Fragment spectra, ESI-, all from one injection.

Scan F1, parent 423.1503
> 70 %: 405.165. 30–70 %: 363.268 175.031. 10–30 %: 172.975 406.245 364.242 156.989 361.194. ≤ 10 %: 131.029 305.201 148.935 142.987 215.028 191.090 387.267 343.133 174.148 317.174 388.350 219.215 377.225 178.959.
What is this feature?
The ion is C17H27O12-. This scan alone may not settle the call. Much of the strong signal is not assigned to this ion. Retention time: 1932 s. Energy setting: 35.

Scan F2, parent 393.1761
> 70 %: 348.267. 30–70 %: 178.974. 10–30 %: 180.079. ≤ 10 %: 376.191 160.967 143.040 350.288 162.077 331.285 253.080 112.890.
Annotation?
Best ion formula, uncertain: C17H29O10-. This scan alone may not settle the call. Much of the strong signal is not assigned to this ion. Retention time: 1915 s. Energy setting: 35.

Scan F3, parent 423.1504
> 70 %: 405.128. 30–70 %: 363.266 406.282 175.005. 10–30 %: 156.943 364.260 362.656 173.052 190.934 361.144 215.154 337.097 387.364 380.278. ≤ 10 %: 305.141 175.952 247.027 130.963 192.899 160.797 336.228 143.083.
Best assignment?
The ion is C17H27O12-. This scan alone may not settle the call. Much of the strong signal is not assigned to this ion. Retention time: 1930 s. Energy setting: 35.

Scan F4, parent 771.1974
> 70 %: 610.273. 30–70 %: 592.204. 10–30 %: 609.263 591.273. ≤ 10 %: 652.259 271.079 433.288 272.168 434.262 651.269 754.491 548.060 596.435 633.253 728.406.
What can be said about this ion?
Best ion formula, uncertain: C33H39O21-. This scan alone may not settle the call. Much of the strong signal is not assigned to this ion. Retention time: 1945 s. Energy setting: 35.

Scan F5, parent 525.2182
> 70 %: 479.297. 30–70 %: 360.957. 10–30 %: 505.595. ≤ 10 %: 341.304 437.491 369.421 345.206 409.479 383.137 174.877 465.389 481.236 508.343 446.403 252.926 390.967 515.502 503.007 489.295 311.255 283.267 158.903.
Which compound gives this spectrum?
Best ion formula, uncertain: C22H37O14-. This scan alone may not settle the call. Much of the strong signal is not assigned to this ion. Retention time: 1921 s. Energy setting: 35.

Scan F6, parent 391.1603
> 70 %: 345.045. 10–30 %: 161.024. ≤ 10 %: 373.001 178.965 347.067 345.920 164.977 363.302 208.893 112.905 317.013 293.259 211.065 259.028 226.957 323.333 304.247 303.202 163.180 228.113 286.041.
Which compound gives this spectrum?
Best ion formula, uncertain: C17H27O10-. This scan alone may not settle the call. Much of the strong signal is not assigned to this ion. Retention time: 1911 s. Energy setting: 35.

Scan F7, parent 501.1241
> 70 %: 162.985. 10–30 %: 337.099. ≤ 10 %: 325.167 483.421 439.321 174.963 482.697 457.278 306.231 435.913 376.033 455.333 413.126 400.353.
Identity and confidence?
The ion is C21H25O14-. This scan alone may not settle the call. Much of the strong signal is not assigned to this ion. Retention time: 1931 s. Energy setting: 35.

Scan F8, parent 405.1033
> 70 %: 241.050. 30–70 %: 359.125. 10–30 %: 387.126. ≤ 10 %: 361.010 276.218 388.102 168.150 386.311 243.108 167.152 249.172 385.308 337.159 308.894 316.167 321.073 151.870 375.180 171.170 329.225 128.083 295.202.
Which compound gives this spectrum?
Best ion formula, uncertain: C16H21O12-. Another ion of the same compound would help confirm this. Retention time: 1943 s. Energy setting: 35.
Peak formulas, by exact mass: 241.050 C14H9O4-

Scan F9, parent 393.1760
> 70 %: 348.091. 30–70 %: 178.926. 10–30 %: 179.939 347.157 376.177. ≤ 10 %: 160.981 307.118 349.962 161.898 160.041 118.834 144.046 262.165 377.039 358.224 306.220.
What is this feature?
The ion is C17H29O10-. This scan alone may not settle the call. Much of the strong signal is not assigned to this ion. Retention time: 1919 s. Energy setting: 35.

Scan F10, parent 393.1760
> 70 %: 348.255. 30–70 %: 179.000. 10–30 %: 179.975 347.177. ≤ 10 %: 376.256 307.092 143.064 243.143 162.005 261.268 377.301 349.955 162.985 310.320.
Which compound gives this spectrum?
The ion is C17H29O10-. This scan alone may not settle the call. Much of the strong signal is not assigned to this ion. Retention time: 1917 s. Energy setting: 35.

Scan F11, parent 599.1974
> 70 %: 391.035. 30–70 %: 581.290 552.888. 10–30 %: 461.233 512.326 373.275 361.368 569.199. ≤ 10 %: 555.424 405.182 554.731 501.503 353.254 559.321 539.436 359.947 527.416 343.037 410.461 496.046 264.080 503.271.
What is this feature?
Best ion formula, uncertain: C27H35O15-. This scan alone may not settle the call. Much of the strong signal is not assigned to this ion. Retention time: 1942 s. Energy setting: 35.

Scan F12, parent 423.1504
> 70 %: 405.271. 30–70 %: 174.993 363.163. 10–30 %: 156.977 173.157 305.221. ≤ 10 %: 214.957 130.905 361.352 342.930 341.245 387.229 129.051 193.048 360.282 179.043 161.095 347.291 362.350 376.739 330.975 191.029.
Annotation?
The ion is C17H27O12-. This scan alone may not settle the call. Much of the strong signal is not assigned to this ion. Retention time: 1929 s. Energy setting: 35.

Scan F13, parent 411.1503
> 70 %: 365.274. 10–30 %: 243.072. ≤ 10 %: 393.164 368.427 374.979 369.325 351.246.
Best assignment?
Best ion formula, uncertain: C16H27O12-. This scan alone may not settle the call. Much of the strong signal is not assigned to this ion. Retention time: 1908 s. Energy setting: 35.

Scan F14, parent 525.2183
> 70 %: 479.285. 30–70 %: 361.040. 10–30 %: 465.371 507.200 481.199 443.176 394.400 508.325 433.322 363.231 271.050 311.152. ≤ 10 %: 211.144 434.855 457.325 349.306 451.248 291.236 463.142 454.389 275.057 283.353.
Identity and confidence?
Best ion formula, uncertain: C22H37O14-. This scan alone may not settle the call. Much of the strong signal is not assigned to this ion. Retention time: 1925 s. Energy setting: 35.

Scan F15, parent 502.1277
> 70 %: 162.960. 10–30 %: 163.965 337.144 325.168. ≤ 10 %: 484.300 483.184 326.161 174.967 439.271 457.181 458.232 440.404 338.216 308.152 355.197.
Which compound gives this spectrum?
The ion is C21H25O14-. The selected precursor is its M+1 isotope peak. Retention time: 1939 s. Energy setting: 35.

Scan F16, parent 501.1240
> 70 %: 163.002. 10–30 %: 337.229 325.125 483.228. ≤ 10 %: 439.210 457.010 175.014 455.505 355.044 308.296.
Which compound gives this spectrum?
The ion is C21H25O14-. This scan alone may not settle the call. Retention time: 1934 s. Energy setting: 35.

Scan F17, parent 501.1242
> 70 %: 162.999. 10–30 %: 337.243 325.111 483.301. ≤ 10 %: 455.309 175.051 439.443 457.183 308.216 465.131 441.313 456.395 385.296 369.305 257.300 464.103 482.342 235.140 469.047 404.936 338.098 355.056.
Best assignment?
The ion is C21H25O14-. This scan alone may not settle the call. Much of the strong signal is not assigned to this ion. Retention time: 1929 s. Energy setting: 35.

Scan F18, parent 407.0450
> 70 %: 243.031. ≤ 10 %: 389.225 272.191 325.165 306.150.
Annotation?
Formula candidates: C14H15O14- 0.35. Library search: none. Retention time: 1904 s. Energy setting: 35.

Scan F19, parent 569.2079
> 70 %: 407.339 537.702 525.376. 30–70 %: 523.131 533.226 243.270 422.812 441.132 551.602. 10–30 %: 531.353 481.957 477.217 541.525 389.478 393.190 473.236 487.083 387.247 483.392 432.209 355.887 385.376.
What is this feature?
Best ion formula, uncertain: C23H37O16-. Much of the strong signal is not assigned to this ion. Retention time: 1919 s. Energy setting: 35.

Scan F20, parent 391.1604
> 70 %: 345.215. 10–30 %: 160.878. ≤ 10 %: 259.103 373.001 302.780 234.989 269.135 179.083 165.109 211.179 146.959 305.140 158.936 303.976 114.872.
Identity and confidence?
Best ion formula, uncertain: C17H27O10-. This scan alone may not settle the call. Much of the strong signal is not assigned to this ion. Retention time: 1907 s. Energy setting: 35.

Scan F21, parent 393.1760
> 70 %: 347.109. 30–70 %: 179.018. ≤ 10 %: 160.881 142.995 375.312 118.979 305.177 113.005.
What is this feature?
The ion is C17H29O10-. This scan alone may not settle the call. Much of the strong signal is not assigned to this ion. Retention time: 1916 s. Energy setting: 35.

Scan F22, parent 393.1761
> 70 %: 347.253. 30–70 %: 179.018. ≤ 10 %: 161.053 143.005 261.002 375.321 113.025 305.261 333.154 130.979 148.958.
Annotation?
The ion is C17H29O10-. This scan alone may not settle the call. Much of the strong signal is not assigned to this ion. Retention time: 1914 s. Energy setting: 35.

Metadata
Listed for the study as a whole: Petroselinum crispum, blank sample
Acquired on: LTQ-FT (Thermo Fisher Scientific)
Sample metadata: organism: Petroselinum crispum; treatment: cultivation shelf grown, 34S labeled; tissue: root; cultivar: Paramount
Data set: LC-MS analysis of parsley
Repository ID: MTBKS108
